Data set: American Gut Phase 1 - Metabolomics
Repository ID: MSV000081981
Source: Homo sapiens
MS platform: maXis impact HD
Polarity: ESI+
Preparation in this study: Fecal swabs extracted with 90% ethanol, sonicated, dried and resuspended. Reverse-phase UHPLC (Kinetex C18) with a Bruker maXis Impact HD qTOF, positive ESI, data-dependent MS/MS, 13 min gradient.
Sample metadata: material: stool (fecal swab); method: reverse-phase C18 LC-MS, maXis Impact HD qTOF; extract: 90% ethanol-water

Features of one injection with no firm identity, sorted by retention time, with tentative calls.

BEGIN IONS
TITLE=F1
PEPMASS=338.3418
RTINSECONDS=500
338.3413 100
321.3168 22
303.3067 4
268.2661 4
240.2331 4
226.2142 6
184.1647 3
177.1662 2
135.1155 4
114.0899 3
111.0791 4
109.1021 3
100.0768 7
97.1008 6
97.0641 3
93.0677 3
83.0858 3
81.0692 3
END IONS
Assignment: The ion is C22H44NO+.

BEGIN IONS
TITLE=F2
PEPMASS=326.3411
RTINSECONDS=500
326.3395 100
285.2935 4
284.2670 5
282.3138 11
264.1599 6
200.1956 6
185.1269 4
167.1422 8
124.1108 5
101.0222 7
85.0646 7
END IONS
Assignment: Ion formula probably C21H44NO+.

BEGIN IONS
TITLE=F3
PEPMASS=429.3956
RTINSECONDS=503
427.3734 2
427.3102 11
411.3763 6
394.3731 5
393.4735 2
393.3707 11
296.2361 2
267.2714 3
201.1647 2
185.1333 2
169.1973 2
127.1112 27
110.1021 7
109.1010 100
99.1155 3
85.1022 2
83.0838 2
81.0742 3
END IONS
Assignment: The ion is C26H53O4+. This scan alone may not settle the call.

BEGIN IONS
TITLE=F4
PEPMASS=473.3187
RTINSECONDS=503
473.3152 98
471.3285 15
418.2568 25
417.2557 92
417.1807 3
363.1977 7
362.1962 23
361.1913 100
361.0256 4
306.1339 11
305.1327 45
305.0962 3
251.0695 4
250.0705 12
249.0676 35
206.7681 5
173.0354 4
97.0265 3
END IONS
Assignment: Neutral losses: C4H8 to 417.2557. Likely formula C29H45O3P ([M+H]+, ion C29H46O3P+). Likely class: Benzene and substituted derivatives. This scan alone may not settle the call.
Chance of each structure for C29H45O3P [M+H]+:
  0.24 bis(2,4-ditert-butylphenyl) methyl phosphite, COP(Oc1ccc(C(C)(C)C)cc1C(C)(C)C)Oc1ccc(C(C)(C)C)cc1C(C)(C)C
  0.07 CC(C)(C)c1ccc(OP(C)(=O)Oc2ccc(C(C)(C)C)cc2C(C)(C)C)c(C(C)(C)C)c1
  0.03 Cc1cc(C(C)(C)C)c(OP(O)Oc2ccc(C(C)(C)C)cc2C(C)(C)C)c(C(C)(C)C)c1
  0.66 none of these

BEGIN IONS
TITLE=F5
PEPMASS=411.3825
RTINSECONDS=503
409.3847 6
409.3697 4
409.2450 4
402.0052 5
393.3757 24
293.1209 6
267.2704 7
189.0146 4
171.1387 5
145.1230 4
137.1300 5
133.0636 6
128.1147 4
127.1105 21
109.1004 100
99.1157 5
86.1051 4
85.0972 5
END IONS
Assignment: Likely formula C26H50O3 ([M+H]+, ion C26H51O3+). This scan alone may not settle the call.

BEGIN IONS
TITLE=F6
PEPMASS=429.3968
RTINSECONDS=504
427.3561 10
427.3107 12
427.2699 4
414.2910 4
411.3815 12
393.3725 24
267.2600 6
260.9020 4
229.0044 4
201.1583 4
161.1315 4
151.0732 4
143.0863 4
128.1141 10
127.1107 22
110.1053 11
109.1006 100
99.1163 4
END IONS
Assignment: Ion formula probably C26H53O4+. This scan alone may not settle the call.

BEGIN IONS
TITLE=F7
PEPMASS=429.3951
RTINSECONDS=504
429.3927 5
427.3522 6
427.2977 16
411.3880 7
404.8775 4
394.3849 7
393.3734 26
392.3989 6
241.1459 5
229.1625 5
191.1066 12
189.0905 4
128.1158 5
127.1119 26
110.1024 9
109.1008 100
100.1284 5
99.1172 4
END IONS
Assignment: Neutral losses: 2 H2O to 393.3734. Ion formula probably C26H53O4+. This scan alone may not settle the call.

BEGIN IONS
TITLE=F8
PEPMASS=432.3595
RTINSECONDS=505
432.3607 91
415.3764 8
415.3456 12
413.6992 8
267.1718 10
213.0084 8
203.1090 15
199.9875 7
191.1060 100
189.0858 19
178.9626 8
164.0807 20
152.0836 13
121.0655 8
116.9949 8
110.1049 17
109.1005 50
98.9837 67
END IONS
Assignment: Small ions: 121.0655 C8H9O+, 109.1005 C8H13+. No formula scored well. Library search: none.

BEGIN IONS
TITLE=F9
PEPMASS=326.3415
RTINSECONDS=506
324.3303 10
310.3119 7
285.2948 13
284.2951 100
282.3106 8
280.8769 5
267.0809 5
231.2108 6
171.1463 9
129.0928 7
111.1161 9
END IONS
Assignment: Neutral losses: C3H6 to 284.2951. Small ions: 111.1161 C8H15+. Tentative formulas, best first: C21H44NO+ (score 0.61, explains 34%). Top candidate: [M+H]+ of C21H43NO. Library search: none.

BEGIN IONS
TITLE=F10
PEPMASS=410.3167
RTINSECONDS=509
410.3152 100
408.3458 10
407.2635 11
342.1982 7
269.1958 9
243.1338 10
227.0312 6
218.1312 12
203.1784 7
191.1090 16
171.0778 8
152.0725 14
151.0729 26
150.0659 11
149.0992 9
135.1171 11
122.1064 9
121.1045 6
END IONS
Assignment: Small ions: 135.1171 C10H15+. No formula scored well. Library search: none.

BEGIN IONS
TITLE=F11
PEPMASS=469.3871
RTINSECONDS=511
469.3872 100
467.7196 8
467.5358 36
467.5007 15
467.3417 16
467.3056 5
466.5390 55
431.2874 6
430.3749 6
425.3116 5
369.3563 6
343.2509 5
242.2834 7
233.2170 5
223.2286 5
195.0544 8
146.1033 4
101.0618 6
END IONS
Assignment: Ion formula probably C26H54NaO5+. This ion alone may not settle the call. Much of the strong signal is not assigned to this ion.

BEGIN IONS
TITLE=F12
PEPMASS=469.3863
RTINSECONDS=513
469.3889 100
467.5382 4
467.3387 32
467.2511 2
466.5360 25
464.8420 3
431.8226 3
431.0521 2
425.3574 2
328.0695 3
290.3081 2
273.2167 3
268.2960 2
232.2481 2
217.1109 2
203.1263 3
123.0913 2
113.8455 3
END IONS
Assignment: Ion formula probably C26H54NaO5+. This ion alone may not settle the call.

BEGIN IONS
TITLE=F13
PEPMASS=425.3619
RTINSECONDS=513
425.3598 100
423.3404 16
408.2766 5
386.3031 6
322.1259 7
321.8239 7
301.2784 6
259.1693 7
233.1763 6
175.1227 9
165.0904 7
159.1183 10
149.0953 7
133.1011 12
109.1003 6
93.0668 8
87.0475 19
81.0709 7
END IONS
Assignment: Ion formula probably C26H49O4+. This scan alone may not settle the call.

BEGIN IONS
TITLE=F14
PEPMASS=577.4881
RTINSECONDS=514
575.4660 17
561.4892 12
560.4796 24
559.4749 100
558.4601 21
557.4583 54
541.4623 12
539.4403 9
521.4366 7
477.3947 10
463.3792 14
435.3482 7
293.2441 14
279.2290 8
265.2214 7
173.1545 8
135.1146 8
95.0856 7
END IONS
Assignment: Neutral losses: H2O to 559.4749. Small ions: 95.0856 C7H11+. No formula scored well. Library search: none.

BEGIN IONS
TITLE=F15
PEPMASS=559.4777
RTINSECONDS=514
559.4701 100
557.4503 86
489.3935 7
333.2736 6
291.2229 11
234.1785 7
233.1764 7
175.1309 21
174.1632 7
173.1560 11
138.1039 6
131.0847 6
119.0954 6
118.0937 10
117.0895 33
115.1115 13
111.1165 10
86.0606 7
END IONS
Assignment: Small ions: 131.0847 C10H11+, 111.1165 C8H15+, 86.0606 C4H8NO+. No formula scored well. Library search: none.

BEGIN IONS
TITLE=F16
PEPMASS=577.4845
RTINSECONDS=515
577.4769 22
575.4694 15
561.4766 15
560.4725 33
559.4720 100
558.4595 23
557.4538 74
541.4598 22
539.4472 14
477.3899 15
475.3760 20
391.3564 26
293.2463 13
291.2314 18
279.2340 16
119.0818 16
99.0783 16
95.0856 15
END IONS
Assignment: Neutral losses: H2O to 559.4720. The ion is C36H65O5+. This scan alone may not settle the call.

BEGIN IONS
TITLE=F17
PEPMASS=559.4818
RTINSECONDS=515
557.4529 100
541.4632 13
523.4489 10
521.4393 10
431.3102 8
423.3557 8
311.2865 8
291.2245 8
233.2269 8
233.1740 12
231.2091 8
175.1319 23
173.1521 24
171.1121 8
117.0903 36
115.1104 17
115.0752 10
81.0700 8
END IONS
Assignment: Small ions: 81.0700 C6H9+. No formula scored well. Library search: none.

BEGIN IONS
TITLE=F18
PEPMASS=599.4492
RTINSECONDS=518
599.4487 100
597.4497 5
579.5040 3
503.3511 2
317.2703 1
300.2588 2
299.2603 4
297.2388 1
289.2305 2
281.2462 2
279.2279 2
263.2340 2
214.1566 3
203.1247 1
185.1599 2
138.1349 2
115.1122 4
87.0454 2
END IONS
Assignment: Ion formula probably C32H64NaO8+. This ion alone may not settle the call.

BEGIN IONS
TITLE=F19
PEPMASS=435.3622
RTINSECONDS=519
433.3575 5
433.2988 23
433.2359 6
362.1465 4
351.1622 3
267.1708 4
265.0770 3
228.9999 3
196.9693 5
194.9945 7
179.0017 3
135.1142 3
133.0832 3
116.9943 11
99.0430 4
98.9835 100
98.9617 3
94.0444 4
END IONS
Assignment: Tentatively Tris(2-ethylhexyl)phosphate, CCCCC(CC)COP(=O)(OCC(CC)CCCC)OCC(CC)CCCC (C24H51O4P, [M+H]+). Likely class: Organic phosphoric acids and derivatives.
Chance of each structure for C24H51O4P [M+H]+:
  0.64 Tris(2-ethylhexyl)phosphate, CCCCC(CC)COP(=O)(OCC(CC)CCCC)OCC(CC)CCCC
  0.08 dodecyl dihexyl phosphate, CCCCCCCCCCCCOP(=O)(OCCCCCC)OCCCCCC
  0.06 trioctyl phosphate, CCCCCCCCOP(=O)(OCCCCCCCC)OCCCCCCCC
  0.03 didodecyl hydrogen phosphate, CCCCCCCCCCCCOP(=O)(O)OCCCCCCCCCCCC
  0.19 none of these

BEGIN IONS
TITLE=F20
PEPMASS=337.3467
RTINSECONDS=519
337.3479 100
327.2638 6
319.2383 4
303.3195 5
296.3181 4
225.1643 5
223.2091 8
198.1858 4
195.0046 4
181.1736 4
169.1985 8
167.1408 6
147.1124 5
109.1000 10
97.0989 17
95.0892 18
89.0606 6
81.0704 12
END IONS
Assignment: Ion formula probably C23H45O+. This scan alone may not settle the call.

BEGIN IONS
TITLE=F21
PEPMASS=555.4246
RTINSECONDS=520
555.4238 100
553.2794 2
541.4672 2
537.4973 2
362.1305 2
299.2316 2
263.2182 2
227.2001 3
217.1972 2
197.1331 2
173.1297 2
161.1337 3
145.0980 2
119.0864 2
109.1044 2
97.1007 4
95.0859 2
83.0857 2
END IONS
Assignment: The ion is C30H60NaO7+. This scan alone may not settle the call.

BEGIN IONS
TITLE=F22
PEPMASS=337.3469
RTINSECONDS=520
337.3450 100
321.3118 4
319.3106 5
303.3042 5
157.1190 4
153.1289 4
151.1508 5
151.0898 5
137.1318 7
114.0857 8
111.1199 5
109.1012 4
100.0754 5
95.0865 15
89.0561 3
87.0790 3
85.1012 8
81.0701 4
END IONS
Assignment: Ion formula probably C23H45O+. This scan alone may not settle the call.

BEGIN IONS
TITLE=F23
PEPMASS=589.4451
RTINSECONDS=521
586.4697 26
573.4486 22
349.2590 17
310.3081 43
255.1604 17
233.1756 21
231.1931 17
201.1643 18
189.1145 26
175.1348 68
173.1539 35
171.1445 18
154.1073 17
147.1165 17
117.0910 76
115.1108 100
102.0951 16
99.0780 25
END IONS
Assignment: Ion formula probably C36H61O6+. This scan alone may not settle the call.

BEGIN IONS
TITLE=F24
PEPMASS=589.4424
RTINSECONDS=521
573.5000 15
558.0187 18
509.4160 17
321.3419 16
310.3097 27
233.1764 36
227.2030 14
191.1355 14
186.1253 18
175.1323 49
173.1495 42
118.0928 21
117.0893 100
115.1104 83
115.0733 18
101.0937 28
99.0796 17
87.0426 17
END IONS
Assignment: Ion formula probably C36H61O6+. This scan alone may not settle the call. Much of the strong signal is not assigned to this ion.

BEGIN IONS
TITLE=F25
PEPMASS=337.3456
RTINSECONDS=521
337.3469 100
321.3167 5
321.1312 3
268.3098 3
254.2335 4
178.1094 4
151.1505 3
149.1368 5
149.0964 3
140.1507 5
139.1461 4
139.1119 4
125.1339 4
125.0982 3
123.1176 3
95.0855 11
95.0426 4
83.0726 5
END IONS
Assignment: The ion is C23H45O+. This scan alone may not settle the call.
